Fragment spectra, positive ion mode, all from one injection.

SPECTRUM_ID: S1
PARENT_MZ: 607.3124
[124.1136,0.02] / [148.0758,0.23] (C9H10NO+) / [166.0863,1.00] (C9H12NO2+) / [168.1018,0.02] / [180.1016,0.04] (C10H14NO2+) / [213.0391,0.02] / [273.1604,0.07] (C16H21N2O2+) / [291.1704,0.21] (C16H23N2O3+) / [400.9756,0.02]
Best ion formula, uncertain: C33H43N4O7+. RT = 4.5 min

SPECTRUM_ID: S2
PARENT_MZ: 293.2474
[55.0547,0.23] (C4H7+) / [67.0547,0.42] (C5H7+) / [69.0702,0.21] (C5H9+) / [79.0543,0.23] (C6H7+) / [81.0701,0.73] (C6H9+) / [83.0858,0.38] (C6H11+) / [91.0545,0.33] (C7H7+) / [93.0701,0.55] (C7H9+) / [95.0490,0.14] (C6H7O+) / [95.0856,1.00] (C7H11+)
[97.0648,0.16] (C6H9O+) / [105.0699,0.19] (C8H9+) / [107.0856,0.46] (C8H11+) / [109.1013,0.44] (C8H13+) / [119.0855,0.32] (C9H11+) / [121.1012,0.52] (C9H13+) / [123.1168,0.14] (C9H15+) / [131.0856,0.20] (C10H11+) / [133.1012,0.35] (C10H13+) / [135.1169,0.43] (C10H15+)
[145.1012,0.22] (C11H13+) / [147.1167,0.25] (C11H15+) / [151.1119,0.25] (C10H15O+) / [153.0910,0.18] (C9H13O2+) / [159.1170,0.15] (C12H15+) / [161.1328,0.28] (C12H17+) / [163.1121,0.17] (C11H15O+) / [167.1068,0.16] (C10H15O2+) / [168.1023,0.40] / [173.1325,0.15]
[247.2059,0.17] (C17H27O+) / [257.1909,0.15] / [257.2256,0.18] (C19H29+) / [275.2038,0.64] / [275.2318,0.56] / [293.2479,0.33] (C19H33O2+ (precursor))
A weak lead: FA 18:3 methyl ester, C19H32O2, [M+H]+. RT = 4.3 min

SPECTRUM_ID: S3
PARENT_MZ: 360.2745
[60.0449,1.00] (C2H6NO+) / [67.0545,0.10] (C5H7+) / [81.0703,0.11] (C6H9+) / [84.0809,0.71] (C5H10N+) / [85.0842,0.21] / [95.0857,0.16] (C7H11+) / [99.0805,0.06] (C6H11O+) / [107.0857,0.05] (C8H11+) / [109.1013,0.14] (C8H13+) / [121.1012,0.08] (C9H13+)
[131.0855,0.07] (C10H11+) / [133.1013,0.07] (C10H13+) / [142.1224,0.16] (C8H16NO+) / [145.1009,0.04] (C11H13+) / [149.0959,0.05] (C10H13O+) / [155.1068,0.07] (C9H15O2+) / [155.8670,0.05] / [160.1333,0.09] (C8H18NO2+) / [173.1174,0.18] (C9H17O3+) / [182.2361,0.05]
[187.1329,0.26] (C10H19O3+) / [187.1478,0.08] (C14H19+) / [193.1224,0.06] (C12H17O2+) / [201.1632,0.06] / [211.1478,0.07] / [223.1699,0.08] / [225.1506,0.07] / [229.1576,0.07] / [230.1541,0.07] / [231.1579,0.10]
[237.1863,0.09] / [247.1690,0.24] (C16H23O2+) / [314.2314,0.11] / [325.1836,0.10] / [343.1945,0.13] / [360.2754,0.14] (C19H38NO5+ (precursor))
Likely formula C19H37NO5 ([M+H]+, ion C19H38NO5+). This scan alone may not settle the call. RT = 4.3 min

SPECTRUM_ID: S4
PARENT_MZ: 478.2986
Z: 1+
[380.3313,1.00] (C27H42N+) / [398.3418,0.35] (C27H44NO+) / [478.2986,0.52] (C27H44NO4S+ (precursor))
Best ion formula, uncertain: C27H44NO4S+. RT = 4.2 min

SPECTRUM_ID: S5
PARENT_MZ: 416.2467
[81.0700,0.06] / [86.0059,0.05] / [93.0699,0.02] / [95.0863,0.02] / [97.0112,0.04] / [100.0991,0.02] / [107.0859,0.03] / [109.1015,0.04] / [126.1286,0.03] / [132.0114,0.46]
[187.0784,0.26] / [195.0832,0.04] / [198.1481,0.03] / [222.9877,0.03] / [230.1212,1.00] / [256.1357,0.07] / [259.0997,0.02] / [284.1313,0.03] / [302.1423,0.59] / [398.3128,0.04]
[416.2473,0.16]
Candidate ion formulas, none certain: C21H38NO5S+, score 0.85. The first would be C21H37NO5S as [M+H]+. Under C21H38NO5S+: peaks explained: 302.1423 C14H24NO4S+, 256.1357 C13H22NO2S+, 230.1212 C11H20NO2S+, 187.0784 C9H15O2S+, 132.0114 C4H6NO2S+, 86.0059 C3H4NS+, 81.0700 C6H9+. RT = 4.6 min

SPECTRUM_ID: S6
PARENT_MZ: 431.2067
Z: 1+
[55.0546,0.06] (C4H7+) / [76.0396,0.33] / [79.0544,0.08] (C6H7+) / [81.0701,0.12] (C6H9+) / [85.0650,0.06] (C5H9O+) / [93.0699,0.05] (C7H9+) / [95.0854,0.12] (C7H11+) / [105.0698,0.10] (C8H9+) / [107.0855,0.35] (C8H11+) / [119.0855,1.00] (C9H11+)
[133.0650,0.06] (C9H9O+) / [133.1011,0.06] (C10H13+) / [135.0805,0.30] (C9H11O+) / [135.1169,0.07] (C10H15+) / [145.1016,0.06] (C11H13+) / [147.1173,0.07] (C11H15+) / [158.0809,0.13] / [158.1037,0.06] / [159.1171,0.15] (C12H15+) / [161.1328,0.09] (C12H17+)
[171.1168,0.05] (C13H15+) / [183.1165,0.08] (C14H15+) / [185.1321,0.09] (C14H17+) / [187.1482,0.06] (C14H19+) / [199.1481,0.10] (C15H19+) / [200.1518,0.08] / [209.1323,0.15] (C16H17+) / [210.1358,0.14] / [213.1643,0.12] (C16H21+) / [214.1665,0.07]
[227.1432,0.10] (C16H19O+) / [228.1462,0.11] / [320.2451,0.30] / [337.2537,0.08] / [338.2567,0.54] / [413.2884,0.74]
Ion formula C24H31O7+; adduct and structure open. This scan alone may not settle the call. RT = 4.5 min

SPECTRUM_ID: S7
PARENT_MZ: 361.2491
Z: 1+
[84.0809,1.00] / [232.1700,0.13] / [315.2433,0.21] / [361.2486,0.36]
Candidate ion formulas, none certain: C21H33N2O3+, score 0.88. The first would be C21H32N2O3 as [M+H]+. Under C21H33N2O3+: peaks explained: 315.2433 C20H31N2O+, 232.1700 C15H22NO+, 84.0809 C5H10N+. Precursor loses CH2O2 to 315.2433. RT = 4.5 min

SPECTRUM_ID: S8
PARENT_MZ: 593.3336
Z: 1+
[68.0911,0.05] / [285.1595,0.09] (C17H21N2O2+) / [305.7752,0.07] / [343.1657,0.45] (C19H23N2O4+) / [344.1727,1.00] (C19H24N2O4+•) / [345.1761,0.09] / [468.2481,0.17] (C26H34N3O5+) / [469.2538,0.09] / [593.3293,0.16] (C33H45N4O6+ (precursor))
Likely formula C33H44N4O6 ([M+H]+, ion C33H45N4O6+). Likely class: Tetrapyrroles and derivatives. RT = 4.2 min.
Possible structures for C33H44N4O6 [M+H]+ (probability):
  CCC1=C(C)C(Cc2[nH]c(C=C3N=C(CC4NC(=O)C(C)C4CC)C(C)=C3CCC(=O)O)c(CCC(=O)O)c2C)NC1=O (in silico), p=0.16
  none of these, p=0.84

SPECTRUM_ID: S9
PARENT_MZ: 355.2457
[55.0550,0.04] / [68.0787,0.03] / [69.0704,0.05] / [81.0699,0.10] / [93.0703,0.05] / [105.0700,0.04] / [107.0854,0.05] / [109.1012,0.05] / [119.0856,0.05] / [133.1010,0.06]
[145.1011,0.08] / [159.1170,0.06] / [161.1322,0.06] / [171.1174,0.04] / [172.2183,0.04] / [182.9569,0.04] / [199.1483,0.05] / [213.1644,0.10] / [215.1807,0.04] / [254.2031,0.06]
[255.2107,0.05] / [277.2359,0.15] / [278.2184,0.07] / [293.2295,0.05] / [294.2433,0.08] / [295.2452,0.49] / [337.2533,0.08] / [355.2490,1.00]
By mass alone: 161.1322 C12H17+, 159.1170 C12H15+, 145.1011 C11H13+, 133.1010 C10H13+, 119.0856 C9H11+, 109.1012 C8H13+, 107.0854 C8H11+, 105.0700 C8H9+, 93.0703 C7H9+, 81.0699 C6H9+. RT = 4.3 min

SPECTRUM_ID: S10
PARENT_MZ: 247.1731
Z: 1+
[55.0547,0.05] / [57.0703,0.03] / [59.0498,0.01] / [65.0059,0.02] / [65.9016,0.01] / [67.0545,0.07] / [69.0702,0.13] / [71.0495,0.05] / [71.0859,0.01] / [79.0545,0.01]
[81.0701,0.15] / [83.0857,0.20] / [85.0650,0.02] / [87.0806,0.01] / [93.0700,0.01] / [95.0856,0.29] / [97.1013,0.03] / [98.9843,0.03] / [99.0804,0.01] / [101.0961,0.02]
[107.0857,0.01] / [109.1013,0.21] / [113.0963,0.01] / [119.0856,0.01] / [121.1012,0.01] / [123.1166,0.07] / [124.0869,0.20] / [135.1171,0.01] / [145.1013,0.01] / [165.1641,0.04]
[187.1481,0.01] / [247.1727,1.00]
By mass alone: 101.0961 C6H13O+, 97.1013 C7H13+, 85.0650 C5H9O+, 83.0857 C6H11+, 71.0495 C4H7O+, 69.0702 C5H9+, 57.0703 C4H9+. RT = 4.5 min

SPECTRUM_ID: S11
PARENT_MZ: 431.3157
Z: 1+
[51.9668,0.05] / [54.0401,0.05] / [58.9248,0.05] / [81.0701,0.17] (C6H9+) / [93.0700,0.13] (C7H9+) / [95.0856,0.16] (C7H11+) / [105.0698,0.07] (C8H9+) / [107.0857,0.19] (C8H11+) / [109.1012,0.25] (C8H13+) / [117.0701,0.26] (C9H9+)
[119.0785,0.10] / [119.0857,0.71] (C9H11+) / [121.1012,0.08] (C9H13+) / [125.0965,0.08] (C8H13O+) / [135.0805,0.27] (C9H11O+) / [135.1171,0.16] (C10H15+) / [136.0625,0.08] / [145.1019,0.08] (C11H13+) / [151.1118,0.10] (C10H15O+) / [159.1163,0.09] (C12H15+)
[161.1328,0.10] (C12H17+) / [189.1630,0.08] (C14H21+) / [213.1638,0.08] (C16H21+) / [219.2170,0.08] / [253.1953,0.12] (C19H25+) / [257.1829,0.07] / [381.7149,0.08] / [395.2924,0.15] / [413.3027,0.26] / [431.3174,1.00] (C27H43O4+ (precursor))
Ion formula C27H43O4+; adduct and structure open. This scan alone may not settle the call. RT = 4.6 min

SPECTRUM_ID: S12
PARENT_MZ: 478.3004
[97.0864,0.07] / [101.9035,0.07] / [127.8586,0.07] / [136.0614,0.13] / [152.0569,0.29] / [380.3311,1.00] (C27H42N+) / [398.3439,0.34] / [478.2988,0.54] (C27H44NO4S+ (precursor))
Best ion formula, uncertain: C27H44NO4S+. This scan alone may not settle the call. RT = 4.6 min

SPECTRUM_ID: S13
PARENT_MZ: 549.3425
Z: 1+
[91.9525,0.02] / [241.1682,0.03] / [299.1758,0.40] (C18H23N2O2+) / [300.1831,1.00] (C18H24N2O2+•) / [301.1861,0.06] / [424.2596,0.09] (C25H34N3O3+) / [425.2672,0.06] / [549.3438,0.24] (C32H45N4O4+ (precursor))
Best ion formula, uncertain: C32H45N4O4+. This scan alone may not settle the call. RT = 4.3 min

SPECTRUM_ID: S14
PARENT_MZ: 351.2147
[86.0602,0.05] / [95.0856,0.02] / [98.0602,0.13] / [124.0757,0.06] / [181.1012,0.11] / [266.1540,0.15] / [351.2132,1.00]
Ion formula C18H32NaO5+; adduct and structure open. This scan alone may not settle the call. RT = 4.5 min

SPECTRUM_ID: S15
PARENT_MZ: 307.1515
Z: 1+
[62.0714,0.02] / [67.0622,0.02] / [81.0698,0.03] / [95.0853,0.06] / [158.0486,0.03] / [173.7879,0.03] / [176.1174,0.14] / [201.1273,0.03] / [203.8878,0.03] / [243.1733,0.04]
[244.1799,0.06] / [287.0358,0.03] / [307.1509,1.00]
Best ion formula, uncertain: C15H24NaO5+. RT = 4.6 min

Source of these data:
Source given for the study: environmental samples
Mass spectrometer: Q Exactive
Method: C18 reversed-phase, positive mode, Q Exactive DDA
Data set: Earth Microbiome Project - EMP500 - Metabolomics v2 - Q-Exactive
